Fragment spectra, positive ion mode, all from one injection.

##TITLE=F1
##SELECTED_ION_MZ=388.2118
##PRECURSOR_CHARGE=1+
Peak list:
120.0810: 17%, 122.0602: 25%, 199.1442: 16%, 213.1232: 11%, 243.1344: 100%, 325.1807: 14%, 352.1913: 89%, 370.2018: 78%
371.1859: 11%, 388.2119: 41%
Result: Tentative composition C22H30NO5+. Estimated probability 0.81. Retention 162 s.
Annotated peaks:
  120.0810 C8H10N+
  122.0602 C7H8NO+
  325.1807 C21H25O3+ loss of CH5NO2
  352.1913 C22H26NO3+ loss of 2 H2O
  370.2018 C22H28NO4+ loss of H2O
  371.1859 C22H27O5+ loss of NH3
  388.2119 precursor

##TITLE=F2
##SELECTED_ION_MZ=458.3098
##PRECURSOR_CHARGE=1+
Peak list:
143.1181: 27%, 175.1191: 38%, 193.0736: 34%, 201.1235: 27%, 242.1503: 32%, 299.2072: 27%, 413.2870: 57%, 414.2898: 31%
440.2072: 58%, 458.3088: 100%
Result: Fragments with one fitting formula: 143.1181 C7H15N2O+. No confident formula. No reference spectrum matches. Retention 162 s.

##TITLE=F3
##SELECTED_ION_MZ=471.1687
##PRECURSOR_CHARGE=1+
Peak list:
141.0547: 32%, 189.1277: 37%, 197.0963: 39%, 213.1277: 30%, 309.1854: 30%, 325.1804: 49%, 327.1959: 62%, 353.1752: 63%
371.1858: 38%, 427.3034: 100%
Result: Likely formula C22H30O9S ([M+H]+, ion C22H31O9S+). Another ion of the same compound would help confirm this. Estimated probability 0.74. Retention 164 s.
Annotated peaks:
  141.0547 C7H9O3+
  189.1277 C13H17O+
  197.0963 C14H13O+
  213.1277 C15H17O+
  309.1854 C21H25O2+
  325.1804 C21H25O3+
  327.1959 C21H27O3+
  371.1858 C22H27O5+ loss of H4O4S

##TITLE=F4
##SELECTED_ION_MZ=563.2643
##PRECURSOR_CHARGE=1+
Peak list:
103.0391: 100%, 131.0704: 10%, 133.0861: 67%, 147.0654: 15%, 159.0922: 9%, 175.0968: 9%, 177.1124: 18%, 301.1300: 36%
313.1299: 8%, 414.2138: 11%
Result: Fragments with one fitting formula: 159.0922 C10H11N2+, 147.0654 C6H11O4+, 133.0861 C6H13O3+, 131.0704 C6H11O3+, 103.0391 C4H7O3+. Often a marker: 133.0861 (polyethylene glycol unit); isomers are possible. No confident formula. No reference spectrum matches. Retention 167 s.

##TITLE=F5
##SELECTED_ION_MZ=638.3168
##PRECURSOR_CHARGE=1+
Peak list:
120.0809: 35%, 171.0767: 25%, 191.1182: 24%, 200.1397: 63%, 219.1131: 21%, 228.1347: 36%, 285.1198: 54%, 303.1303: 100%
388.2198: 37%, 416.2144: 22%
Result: Fragments with one fitting formula: 171.0767 C7H11N2O3+, 120.0809 C8H10N+. Often a marker: 120.0809 (phenylalanine immonium); isomers are possible. No confident formula. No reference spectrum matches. Retention 168 s.

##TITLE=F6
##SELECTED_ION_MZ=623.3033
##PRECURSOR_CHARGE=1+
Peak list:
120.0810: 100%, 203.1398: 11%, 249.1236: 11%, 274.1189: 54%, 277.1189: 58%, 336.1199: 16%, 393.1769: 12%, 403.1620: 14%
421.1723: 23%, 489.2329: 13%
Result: Likely formula C28H42N6O10 ([M+H]+, ion C28H43N6O10+). Estimated probability 0.89. Retention 175 s.
Annotated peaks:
  120.0810 C8H10N+
  203.1398 C9H19N2O3+
  249.1236 C13H17N2O3+
  274.1189 C14H16N3O3+
  336.1199 C15H18N3O6+
  403.1620 C19H23N4O6+
  421.1723 C19H25N4O7+

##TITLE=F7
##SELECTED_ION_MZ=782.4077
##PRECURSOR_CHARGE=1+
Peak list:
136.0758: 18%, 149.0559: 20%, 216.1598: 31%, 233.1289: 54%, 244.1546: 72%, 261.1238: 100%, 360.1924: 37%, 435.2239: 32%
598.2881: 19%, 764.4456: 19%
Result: Tentative composition C39H56N7O10+. Estimated probability 0.60. Retention 181 s.
Annotated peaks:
  136.0758 C8H10NO+
  149.0559 C4H9N2O4+
  216.1598 C11H22NO3+
  233.1289 C13H17N2O2+
  244.1546 C12H22NO4+
  261.1238 C14H17N2O3+
  598.2881 C30H40N5O8+

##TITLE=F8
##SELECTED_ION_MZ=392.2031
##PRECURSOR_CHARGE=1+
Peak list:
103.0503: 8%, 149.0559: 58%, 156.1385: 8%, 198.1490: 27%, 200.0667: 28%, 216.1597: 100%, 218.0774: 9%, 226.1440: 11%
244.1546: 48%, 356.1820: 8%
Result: Fragments with one fitting formula: 156.1385 C9H18NO+, 103.0503 C3H7N2O2+. No confident formula. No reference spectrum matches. Retention 181 s.

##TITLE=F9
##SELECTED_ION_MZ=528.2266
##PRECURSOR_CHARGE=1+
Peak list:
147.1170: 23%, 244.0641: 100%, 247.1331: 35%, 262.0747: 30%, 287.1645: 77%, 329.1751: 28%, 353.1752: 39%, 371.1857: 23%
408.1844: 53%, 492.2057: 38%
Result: Tentative composition C25H38NO9S+. Estimated probability 0.56. Retention 181 s.
Annotated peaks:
  147.1170 C11H15+
  244.0641 C10H14NO4S+
  247.1331 C15H19O3+
  262.0747 C10H16NO5S+
  287.1645 C18H23O3+
  329.1751 C20H25O4+
  353.1752 C22H25O4+
  371.1857 C22H27O5+
  408.1844 C21H30NO5S+
  492.2057 C25H34NO7S+ loss of 2 H2O

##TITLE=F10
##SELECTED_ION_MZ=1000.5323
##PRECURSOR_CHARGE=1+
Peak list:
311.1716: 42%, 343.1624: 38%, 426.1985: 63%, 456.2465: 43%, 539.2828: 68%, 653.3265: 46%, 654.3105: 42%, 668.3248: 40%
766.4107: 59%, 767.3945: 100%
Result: No confident formula. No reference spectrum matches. Retention 182 s.

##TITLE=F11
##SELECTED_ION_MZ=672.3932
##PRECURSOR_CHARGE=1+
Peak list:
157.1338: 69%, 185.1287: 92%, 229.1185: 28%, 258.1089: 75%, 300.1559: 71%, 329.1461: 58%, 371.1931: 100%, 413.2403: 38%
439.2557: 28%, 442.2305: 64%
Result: Tentative composition C30H54N7O10+. Estimated probability 0.60. Retention 183 s.
Annotated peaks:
  157.1338 C8H17N2O+
  185.1287 C9H17N2O2+
  229.1185 C10H17N2O4+
  258.1089 C10H16N3O5+
  329.1461 C13H21N4O6+
  371.1931 C16H27N4O6+
  413.2403 C19H33N4O6+
  442.2305 C19H32N5O7+

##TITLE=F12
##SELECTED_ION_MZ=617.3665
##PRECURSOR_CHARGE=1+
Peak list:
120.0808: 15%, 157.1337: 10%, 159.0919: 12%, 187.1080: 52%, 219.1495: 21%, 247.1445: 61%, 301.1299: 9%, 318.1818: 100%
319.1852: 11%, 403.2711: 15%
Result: Tentative composition C31H49N6O7+. Estimated probability 0.57. Retention 184 s.
Annotated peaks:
  120.0808 C8H10N+
  157.1337 C8H17N2O+
  159.0919 C10H11N2+
  187.1080 C8H15N2O3+
  219.1495 C13H19N2O+
  247.1445 C14H19N2O2+
  301.1299 C15H17N4O3+
  318.1818 C17H24N3O3+
  403.2711 C22H35N4O3+
Possible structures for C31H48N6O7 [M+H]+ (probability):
  CC(C)CC(NC(=O)C(C)NC(=O)C(C)NC(=O)C(NC(=O)C(N)Cc1ccccc1)C(C)C)C(=O)N1CCCC1C(=O)O (in silico), p=0.08
  CC(C)CC(NC(=O)C1CCCN1)C(=O)NC(C)C(=O)NC(Cc1ccccc1)C(=O)NC(C(=O)NC(C)C(=O)O)C(C)C, p=0.04
  CCC(C)C(NC(=O)C(C)N)C(=O)NCC(=O)NC(Cc1ccccc1)C(=O)NC(C(=O)NCC(=O)OC1CCC1)C(C)C, p=0.03
  not listed, p=0.85

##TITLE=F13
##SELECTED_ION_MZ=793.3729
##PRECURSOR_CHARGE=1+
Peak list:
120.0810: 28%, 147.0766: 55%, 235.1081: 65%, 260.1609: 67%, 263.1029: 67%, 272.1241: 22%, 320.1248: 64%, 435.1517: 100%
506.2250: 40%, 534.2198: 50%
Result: Fragments with one fitting formula: 147.0766 C5H11N2O3+, 120.0810 C8H10N+. Often a marker: 120.0810 (phenylalanine immonium); isomers are possible. No confident formula. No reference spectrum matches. Retention 188 s.

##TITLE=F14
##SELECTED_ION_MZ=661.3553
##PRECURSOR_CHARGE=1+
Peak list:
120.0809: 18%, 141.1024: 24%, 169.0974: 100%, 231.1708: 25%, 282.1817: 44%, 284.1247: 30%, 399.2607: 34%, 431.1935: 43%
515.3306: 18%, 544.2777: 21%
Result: Tentative composition C32H49N6O9+. Estimated probability 0.84. Retention 192 s.
Annotated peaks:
  120.0809 C8H10N+
  141.1024 C7H13N2O+
  169.0974 C8H13N2O2+
  231.1708 C11H23N2O3+
  282.1817 C14H24N3O3+
  284.1247 C12H18N3O5+
  431.1935 C21H27N4O6+
  515.3306 C24H45N5O7+•
  544.2777 C27H38N5O7+

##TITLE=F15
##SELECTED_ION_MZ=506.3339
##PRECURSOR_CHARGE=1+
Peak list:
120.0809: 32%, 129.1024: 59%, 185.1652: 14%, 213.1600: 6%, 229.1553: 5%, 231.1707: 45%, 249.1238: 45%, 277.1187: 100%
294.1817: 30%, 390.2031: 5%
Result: Likely formula C26H43N5O5 ([M+H]+, ion C26H44N5O5+). Estimated probability 0.72. Retention 194 s.
Annotated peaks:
  120.0809 C8H10N+
  129.1024 C6H13N2O+
  185.1652 C10H21N2O+
  213.1600 C11H21N2O2+
  229.1553 C11H21N2O3+
  231.1707 C11H23N2O3+
  249.1238 C13H17N2O3+
  277.1187 C14H17N2O4+
  294.1817 C15H24N3O3+
  390.2031 C20H28N3O5+

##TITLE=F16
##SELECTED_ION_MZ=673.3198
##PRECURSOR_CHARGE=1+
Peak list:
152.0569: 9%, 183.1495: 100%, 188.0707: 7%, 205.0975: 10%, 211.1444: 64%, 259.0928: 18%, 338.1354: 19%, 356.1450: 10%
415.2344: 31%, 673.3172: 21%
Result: Likely formula C30H46N6O10 ([M+Na]+, ion C30H46N6NaO10+). Another ion of the same compound would help confirm this. Estimated probability 0.76. Retention 195 s.
Annotated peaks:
  152.0569 C5H6N5O+
  183.1495 C10H19N2O+
  188.0707 C11H10NO2+
  205.0975 C11H13N2O2+
  211.1444 C11H19N2O2+
  259.0928 C10H15N2O6+
  673.3172 precursor

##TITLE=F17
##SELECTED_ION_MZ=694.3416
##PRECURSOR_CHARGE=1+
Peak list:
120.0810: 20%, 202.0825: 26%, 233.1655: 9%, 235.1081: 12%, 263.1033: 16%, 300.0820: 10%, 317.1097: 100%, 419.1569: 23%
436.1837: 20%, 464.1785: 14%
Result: Tentative composition C31H48N7O11+. Estimated probability 0.53. Retention 197 s.
Annotated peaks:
  120.0810 C8H10N+
  202.0825 C7H12N3O4+
  233.1655 C14H21N2O+
  235.1081 C12H15N2O3+
  317.1097 C11H17N4O7+
  436.1837 C19H26N5O7+
  464.1785 C20H26N5O8+

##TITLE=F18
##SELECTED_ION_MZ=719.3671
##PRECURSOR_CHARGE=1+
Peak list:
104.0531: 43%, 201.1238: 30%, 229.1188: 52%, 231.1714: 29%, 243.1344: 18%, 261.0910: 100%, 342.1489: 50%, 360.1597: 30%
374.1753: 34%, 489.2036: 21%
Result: No confident formula. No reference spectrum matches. Retention 198 s.

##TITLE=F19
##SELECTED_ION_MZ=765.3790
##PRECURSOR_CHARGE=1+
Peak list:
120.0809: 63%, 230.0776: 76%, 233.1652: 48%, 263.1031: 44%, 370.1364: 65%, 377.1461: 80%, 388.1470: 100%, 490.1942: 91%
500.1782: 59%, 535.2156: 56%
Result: Fragments with one fitting formula: 120.0809 C8H10N+. Often a marker: 120.0809 (phenylalanine immonium); isomers are possible. No confident formula. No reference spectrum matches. Retention 199 s.

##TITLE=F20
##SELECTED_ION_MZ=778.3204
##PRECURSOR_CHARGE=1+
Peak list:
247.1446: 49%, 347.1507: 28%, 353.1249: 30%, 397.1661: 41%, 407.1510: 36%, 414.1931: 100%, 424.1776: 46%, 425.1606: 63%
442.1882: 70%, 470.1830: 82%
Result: No confident formula. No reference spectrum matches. Retention 201 s.

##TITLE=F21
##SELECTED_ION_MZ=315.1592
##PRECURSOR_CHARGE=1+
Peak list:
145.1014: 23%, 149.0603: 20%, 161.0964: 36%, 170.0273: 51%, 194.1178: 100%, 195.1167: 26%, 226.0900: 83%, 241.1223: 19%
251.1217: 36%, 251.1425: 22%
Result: Precursor loses CH2O2 + H2O to 251.1425. Fragments with one fitting formula: 145.1014 C11H13+. No confident formula. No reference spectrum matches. Retention 203 s.

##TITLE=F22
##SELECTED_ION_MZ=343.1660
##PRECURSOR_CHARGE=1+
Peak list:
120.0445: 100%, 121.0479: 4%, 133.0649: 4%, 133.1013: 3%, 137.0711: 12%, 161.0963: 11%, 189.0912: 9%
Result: Fragments with one fitting formula: 137.0711 C7H9N2O+. Formula candidates: C19H23N2O4+ (93% of fragment height). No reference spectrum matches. Retention 204 s.

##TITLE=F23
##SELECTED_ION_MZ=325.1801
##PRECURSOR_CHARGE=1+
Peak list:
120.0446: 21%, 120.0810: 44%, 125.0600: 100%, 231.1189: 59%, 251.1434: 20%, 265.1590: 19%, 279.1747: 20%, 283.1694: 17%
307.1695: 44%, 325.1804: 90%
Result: Precursor loses H2O to 307.1695, C2H2O to 283.1694, CH2O2 to 279.1747, C2H4O2 to 265.1590. Fragments with one fitting formula: 125.0600 C7H9O2+, 120.0810 C8H10N+. Often a marker: 120.0810 (phenylalanine immonium); isomers are possible. No confident formula. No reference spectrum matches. Retention 207 s.

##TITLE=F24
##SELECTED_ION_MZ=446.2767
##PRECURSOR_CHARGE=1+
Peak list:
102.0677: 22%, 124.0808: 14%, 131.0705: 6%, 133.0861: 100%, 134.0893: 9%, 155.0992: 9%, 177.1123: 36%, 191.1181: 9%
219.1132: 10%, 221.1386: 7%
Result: Fragments with one fitting formula: 133.0861 C6H13O3+, 131.0705 C6H11O3+. Often a marker: 133.0861 (polyethylene glycol unit); isomers are possible. No confident formula. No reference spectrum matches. Retention 209 s.

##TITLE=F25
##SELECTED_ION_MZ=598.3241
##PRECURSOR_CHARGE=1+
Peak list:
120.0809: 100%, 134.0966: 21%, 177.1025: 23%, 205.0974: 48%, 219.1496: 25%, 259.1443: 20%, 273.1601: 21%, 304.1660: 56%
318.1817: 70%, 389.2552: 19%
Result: Likely formula C31H43N5O7 ([M+H]+, ion C31H44N5O7+). Estimated probability 0.75. Retention 210 s.
Annotated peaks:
  120.0809 C8H10N+
  134.0966 C9H12N+
  177.1025 C10H13N2O+
  205.0974 C11H13N2O2+
  219.1496 C13H19N2O+
  259.1443 C15H19N2O2+
  273.1601 C16H21N2O2+
  304.1660 C16H22N3O3+
  318.1817 C17H24N3O3+

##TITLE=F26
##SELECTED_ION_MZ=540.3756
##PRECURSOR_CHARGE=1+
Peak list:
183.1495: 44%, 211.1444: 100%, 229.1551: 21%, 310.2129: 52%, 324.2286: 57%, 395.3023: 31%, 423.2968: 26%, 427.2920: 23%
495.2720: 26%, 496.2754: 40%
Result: No confident formula. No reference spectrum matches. Retention 211 s.

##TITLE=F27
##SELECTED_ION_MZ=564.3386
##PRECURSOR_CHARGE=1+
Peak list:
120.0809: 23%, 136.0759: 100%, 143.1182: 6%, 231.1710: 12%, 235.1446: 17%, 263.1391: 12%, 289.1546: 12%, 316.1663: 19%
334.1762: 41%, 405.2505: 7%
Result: Tentative composition C28H46N5O7+. Estimated probability 0.80. Retention 214 s.
Annotated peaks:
  120.0809 C8H10N+
  136.0759 C8H10NO+
  143.1182 C7H15N2O+
  231.1710 C11H23N2O3+
  235.1446 C13H19N2O2+
  263.1391 C14H19N2O3+
  289.1546 C16H21N2O3+
  316.1663 C17H22N3O3+
  334.1762 C17H24N3O4+
  405.2505 C21H33N4O4+

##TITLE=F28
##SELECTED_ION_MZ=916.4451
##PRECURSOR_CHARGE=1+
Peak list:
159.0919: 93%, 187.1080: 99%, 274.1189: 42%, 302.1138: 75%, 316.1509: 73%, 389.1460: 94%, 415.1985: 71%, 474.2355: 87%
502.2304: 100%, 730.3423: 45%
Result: Fragments with one fitting formula: 159.0919 C10H11N2+. Often a marker: 159.0919 (tryptophan immonium); isomers are possible. No confident formula. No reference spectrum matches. Retention 215 s.

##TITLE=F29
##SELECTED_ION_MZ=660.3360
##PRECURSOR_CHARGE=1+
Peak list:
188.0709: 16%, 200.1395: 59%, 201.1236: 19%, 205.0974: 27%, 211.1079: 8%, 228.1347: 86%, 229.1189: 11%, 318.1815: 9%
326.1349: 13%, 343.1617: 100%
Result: Likely formula C31H45N7O9 ([M+H]+, ion C31H46N7O9+). Estimated probability 0.73. Retention 219 s.
Annotated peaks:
  188.0709 C11H10NO2+
  200.1395 C9H18N3O2+
  201.1236 C9H17N2O3+
  205.0974 C11H13N2O2+
  211.1079 C10H15N2O3+
  228.1347 C10H18N3O3+
  318.1815 C17H24N3O3+
  326.1349 C14H20N3O6+
  343.1617 C14H23N4O6+

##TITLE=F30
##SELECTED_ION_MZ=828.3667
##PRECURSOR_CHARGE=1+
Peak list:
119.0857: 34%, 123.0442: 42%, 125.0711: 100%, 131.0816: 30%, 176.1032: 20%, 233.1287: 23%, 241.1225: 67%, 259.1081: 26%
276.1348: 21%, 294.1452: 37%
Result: Fragments with one fitting formula: 131.0816 C5H11N2O2+, 125.0711 C6H9N2O+, 123.0442 C7H7O2+, 119.0857 C9H11+. No confident formula. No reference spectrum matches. Retention 226 s.

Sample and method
Species: Lysobacter sp. YR284
Mass spectrometer: Q Exactive
Preparation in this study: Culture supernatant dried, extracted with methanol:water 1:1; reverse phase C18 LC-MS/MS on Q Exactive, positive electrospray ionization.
Strain: Lysobacter sp. YR284
Medium: R2A
Material: culture supernatant
Method: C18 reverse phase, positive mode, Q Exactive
Extract: methanol-water (1:1)
Project: Populus trees 153 microbial isolates
